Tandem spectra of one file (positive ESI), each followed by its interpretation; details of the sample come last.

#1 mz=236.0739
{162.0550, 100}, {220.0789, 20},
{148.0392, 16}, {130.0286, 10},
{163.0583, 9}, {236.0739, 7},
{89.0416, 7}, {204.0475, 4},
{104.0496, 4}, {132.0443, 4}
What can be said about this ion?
Ion formula probably C12H14NO2S+. Estimated probability 0.63.

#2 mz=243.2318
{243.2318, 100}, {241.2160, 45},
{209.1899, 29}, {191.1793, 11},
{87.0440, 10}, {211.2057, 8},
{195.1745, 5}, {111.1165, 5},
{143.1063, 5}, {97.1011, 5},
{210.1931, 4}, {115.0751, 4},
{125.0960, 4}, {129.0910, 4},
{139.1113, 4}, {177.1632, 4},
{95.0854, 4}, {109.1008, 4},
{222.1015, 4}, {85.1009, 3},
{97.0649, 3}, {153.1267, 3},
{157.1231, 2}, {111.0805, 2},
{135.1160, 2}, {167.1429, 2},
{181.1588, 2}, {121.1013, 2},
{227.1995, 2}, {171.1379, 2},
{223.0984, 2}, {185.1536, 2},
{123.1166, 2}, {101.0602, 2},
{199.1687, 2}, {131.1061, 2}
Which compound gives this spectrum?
Mass differences fit CH4O to 211.2057. Likely formula C15H30O2 ([M+H]+, ion C15H31O2+). Estimated probability 0.96.
Structure candidates for C15H30O2 [M+H]+, most likely first: Methyl tetradecanoate, CCCCCCCCCCCCCC(=O)OC, p=0.10 | none of these, p=0.90

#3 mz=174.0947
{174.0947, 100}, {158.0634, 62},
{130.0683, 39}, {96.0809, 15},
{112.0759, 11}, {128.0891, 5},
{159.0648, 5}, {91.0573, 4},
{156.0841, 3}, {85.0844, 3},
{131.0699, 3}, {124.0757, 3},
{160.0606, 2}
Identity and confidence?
Likely formula C8H15NOS ([M+H]+, ion C8H16NOS+). Estimated probability 0.80.
Structure candidates for C8H15NOS [M+H]+, most likely first: 2,7-dimethyl-1-oxa-3-thia-7-azaspiro[4.4]nonane, CC1OC2(CCN(C)C2)CS1, p=0.14 | 2,7-dimethyl-3-oxa-1-thia-7-azaspiro[4.4]nonane, CC1OCC2(CCN(C)C2)S1, p=0.08 | none of these, p=0.78
